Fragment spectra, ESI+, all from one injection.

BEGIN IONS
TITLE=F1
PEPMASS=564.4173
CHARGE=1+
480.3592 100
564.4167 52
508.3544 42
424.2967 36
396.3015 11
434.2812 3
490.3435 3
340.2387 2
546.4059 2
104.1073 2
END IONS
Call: Best ion formula, uncertain: C35H54N3O3+. Observed at 1431 s.
Assigned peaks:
564.4167 C35H54N3O3+ precursor
508.3544 C31H46N3O3+ (loss of C4H8)
424.2967 C26H38N3O2+
396.3015 C25H38N3O+

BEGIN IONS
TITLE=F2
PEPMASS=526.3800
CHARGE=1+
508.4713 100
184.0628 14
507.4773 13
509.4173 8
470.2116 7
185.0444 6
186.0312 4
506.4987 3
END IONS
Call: Best ion formula, uncertain: C26H55NO7P+. What was isolated is the M+2 isotope of that ion. Observed at 1437 s.

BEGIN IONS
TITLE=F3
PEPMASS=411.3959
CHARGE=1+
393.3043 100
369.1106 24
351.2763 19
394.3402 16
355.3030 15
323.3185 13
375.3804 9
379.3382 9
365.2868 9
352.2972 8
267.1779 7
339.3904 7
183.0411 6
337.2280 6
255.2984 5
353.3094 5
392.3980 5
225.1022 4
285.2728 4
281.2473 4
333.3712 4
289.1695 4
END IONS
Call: Best ion formula, uncertain: C25H51N2O2+. This ion alone may not settle the call. Much of the strong signal is not assigned to this ion. Observed at 1440 s.

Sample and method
Organism or sample type: Homo sapiens
Instrument: LTQ Orbitrap Velos
Material: primary lung fibroblasts
Method: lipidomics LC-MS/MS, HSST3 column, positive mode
Treatment: icMERS-CoV infection
Time: 12 h
Data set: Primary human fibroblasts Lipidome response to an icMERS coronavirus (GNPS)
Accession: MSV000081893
